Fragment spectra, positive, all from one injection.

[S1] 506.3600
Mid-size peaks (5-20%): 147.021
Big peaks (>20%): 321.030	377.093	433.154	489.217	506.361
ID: Tentative composition C26H53NO6P+. Much of the strong signal is not assigned to this ion. Elutes at 125 s.

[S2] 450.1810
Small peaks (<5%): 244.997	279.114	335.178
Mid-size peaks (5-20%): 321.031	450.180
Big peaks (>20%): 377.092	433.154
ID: Losses from the precursor: NH3 to 433.154. Tentative formulas, best first: C23H29N3NaO3S+, score 0.18. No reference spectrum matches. Elutes at 132 s.

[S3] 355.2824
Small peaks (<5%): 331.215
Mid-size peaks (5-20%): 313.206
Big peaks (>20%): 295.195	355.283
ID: Composition C19H40NaO4+; not identified further. This ion alone may not settle the call. Elutes at 135 s.

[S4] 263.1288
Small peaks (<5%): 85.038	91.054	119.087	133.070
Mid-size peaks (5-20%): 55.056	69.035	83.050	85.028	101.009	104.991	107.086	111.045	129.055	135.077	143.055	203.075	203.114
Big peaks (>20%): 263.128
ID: Tentative composition C15H19O4+. This scan alone may not settle the call. Elutes at 162 s.

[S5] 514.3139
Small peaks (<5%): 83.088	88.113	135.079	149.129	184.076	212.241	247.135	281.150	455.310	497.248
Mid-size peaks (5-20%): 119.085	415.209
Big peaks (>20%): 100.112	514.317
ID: Small ions: 119.085 C9H11+, 100.112 C6H14N+, 88.113 C5H14N+. No confident formula. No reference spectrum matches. Elutes at 173 s.

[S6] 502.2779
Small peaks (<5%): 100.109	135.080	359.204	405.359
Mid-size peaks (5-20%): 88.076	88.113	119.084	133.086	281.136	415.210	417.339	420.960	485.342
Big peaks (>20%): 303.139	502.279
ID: Small ions: 88.113 C5H14N+, 88.076 C4H10NO+. Tentative formulas, best first: C26H41NNaO7+, score 0.28. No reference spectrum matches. Elutes at 178 s.

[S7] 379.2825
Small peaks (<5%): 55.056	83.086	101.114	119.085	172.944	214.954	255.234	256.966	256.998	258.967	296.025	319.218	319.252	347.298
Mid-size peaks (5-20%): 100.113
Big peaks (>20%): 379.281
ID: Composition C21H40NaO4+; not identified further. This ion alone may not settle the call. Elutes at 181 s.

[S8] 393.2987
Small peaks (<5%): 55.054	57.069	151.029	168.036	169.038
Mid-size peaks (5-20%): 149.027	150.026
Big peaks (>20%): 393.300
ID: Tentative composition C22H42NaO4+. This scan alone may not settle the call. Elutes at 181 s.

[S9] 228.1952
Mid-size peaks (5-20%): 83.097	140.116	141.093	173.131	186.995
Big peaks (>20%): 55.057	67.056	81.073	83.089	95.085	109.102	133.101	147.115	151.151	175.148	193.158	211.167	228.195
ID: Losses from the precursor: NH3 to 211.167, H2O + NH3 to 193.158. Small ions: 95.085 C7H11+. Tentative formulas, best first: C13H26NO2+, score 0.39. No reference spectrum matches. Elutes at 185 s.

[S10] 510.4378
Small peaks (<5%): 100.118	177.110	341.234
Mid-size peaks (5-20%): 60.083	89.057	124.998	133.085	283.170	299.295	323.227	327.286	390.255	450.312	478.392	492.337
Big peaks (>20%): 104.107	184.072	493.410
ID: Losses from the precursor: NH3 to 493.410. Small ions: 104.107 C5H14NO+. Possible markers: 104.107 (choline). No confident formula. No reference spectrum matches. Elutes at 187 s.

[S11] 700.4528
Big peaks (>20%): 517.387	641.380 [C32H59NaO9P+ (C3H9N lost)]	659.287	700.454 [precursor]
ID: Tentative composition C35H68NNaO9P+. Confidence 0.54. Elutes at 194 s.

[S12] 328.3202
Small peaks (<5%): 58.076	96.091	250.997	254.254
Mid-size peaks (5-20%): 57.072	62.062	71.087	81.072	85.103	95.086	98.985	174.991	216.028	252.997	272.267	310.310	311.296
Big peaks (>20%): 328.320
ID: Composition C20H42NO2+; not identified further. Elutes at 198 s.

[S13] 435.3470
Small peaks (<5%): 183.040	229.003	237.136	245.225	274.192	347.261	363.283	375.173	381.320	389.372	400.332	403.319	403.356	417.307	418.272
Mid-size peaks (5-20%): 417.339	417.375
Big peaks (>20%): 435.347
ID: Tentative composition C27H47O4+. Elutes at 200 s.

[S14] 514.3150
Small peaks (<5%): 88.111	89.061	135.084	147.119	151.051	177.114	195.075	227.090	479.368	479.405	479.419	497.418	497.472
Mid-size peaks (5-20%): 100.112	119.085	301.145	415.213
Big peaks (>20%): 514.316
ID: Small ions: 119.085 C9H11+, 100.112 C6H14N+, 88.111 C5H14N+. No confident formula. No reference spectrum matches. Elutes at 204 s.

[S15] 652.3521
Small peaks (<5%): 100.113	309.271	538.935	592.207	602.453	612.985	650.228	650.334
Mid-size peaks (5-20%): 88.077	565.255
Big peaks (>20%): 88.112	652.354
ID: Small ions: 100.113 C6H14N+, 88.112 C5H14N+, 88.077 C4H10NO+. No confident formula. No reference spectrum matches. Elutes at 213 s.

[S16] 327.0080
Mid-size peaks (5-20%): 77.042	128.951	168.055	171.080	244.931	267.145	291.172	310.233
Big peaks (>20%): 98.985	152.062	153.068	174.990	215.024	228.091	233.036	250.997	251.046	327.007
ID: Tentative composition C9H19Cl3O4P+. The call may need more than this one scan. Elutes at 238 s.

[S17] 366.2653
Mid-size peaks (5-20%): 366.262 [precursor]
Big peaks (>20%): 88.076 [C4H10NO+]	88.113 [C5H14N+]
ID: Tentative composition C21H36NO4+. Confidence 0.85. Elutes at 239 s.

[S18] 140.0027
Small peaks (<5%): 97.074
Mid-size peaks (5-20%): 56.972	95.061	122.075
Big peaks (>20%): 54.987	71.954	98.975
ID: Reads as inorganic or metal-containing ion. Confidence 0.80. Elutes at 244 s.

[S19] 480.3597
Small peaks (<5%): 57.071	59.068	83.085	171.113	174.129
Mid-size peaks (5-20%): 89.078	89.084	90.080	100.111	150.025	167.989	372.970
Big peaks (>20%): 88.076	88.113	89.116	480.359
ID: Small ions: 100.111 C6H14N+, 88.113 C5H14N+, 88.076 C4H10NO+, 83.085 C6H11+. No confident formula. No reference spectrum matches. Elutes at 248 s.

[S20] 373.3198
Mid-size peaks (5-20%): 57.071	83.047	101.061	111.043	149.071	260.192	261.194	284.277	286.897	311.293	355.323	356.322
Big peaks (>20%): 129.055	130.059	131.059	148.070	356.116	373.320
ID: Small ions: 101.061 C5H9O2+, 57.071 C4H9+. No confident formula. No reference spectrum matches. Elutes at 250 s.

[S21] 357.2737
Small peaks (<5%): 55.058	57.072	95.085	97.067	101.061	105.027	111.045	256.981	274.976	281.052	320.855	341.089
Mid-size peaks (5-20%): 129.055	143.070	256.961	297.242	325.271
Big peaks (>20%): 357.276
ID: Small ions: 111.045 C6H7O2+. No confident formula. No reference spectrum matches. Elutes at 255 s.

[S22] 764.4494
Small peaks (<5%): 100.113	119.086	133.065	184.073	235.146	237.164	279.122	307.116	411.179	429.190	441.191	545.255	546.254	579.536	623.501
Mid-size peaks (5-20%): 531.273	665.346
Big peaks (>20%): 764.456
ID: Small ions: 119.086 C9H11+, 100.113 C6H14N+. No confident formula. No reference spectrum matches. Elutes at 262 s.

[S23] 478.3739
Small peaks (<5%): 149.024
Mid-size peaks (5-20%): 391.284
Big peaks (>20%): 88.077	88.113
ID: Small ions: 88.113 C5H14N+, 88.077 C4H10NO+. Tentative formulas, best first: C25H52NO7+, score 0.60. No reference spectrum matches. Elutes at 312 s.

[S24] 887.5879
Small peaks (<5%): 86.097 [C5H12N+]	469.203	540.479 [C36H62NO2+]	788.526 [C45H75NO8P+ (C3H10NNaO lost)]	816.610	825.605	828.478	828.523 [C46H78NaO9P+•]
Mid-size peaks (5-20%): 88.077 [C4H10NO+]	184.073	723.549	834.603 [C48H85NO8P+ (NNaO lost)]
Big peaks (>20%): 887.589 [precursor]
ID: Tentative composition C48H85N2NaO9P+. This ion alone may not settle the call. Confidence 0.83. Elutes at 320 s.

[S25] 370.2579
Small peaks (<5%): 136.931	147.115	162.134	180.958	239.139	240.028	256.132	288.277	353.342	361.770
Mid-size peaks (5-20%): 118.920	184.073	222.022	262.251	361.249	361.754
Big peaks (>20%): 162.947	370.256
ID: No confident formula. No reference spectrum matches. Elutes at 321 s.

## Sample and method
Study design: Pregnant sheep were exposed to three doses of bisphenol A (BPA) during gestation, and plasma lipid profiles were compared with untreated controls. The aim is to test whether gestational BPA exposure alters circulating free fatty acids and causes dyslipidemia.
This injection: run type: pooled QC
Title: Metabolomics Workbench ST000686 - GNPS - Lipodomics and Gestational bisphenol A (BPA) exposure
Keywords: Metabolomics Workbench, ST000686, MS analysis
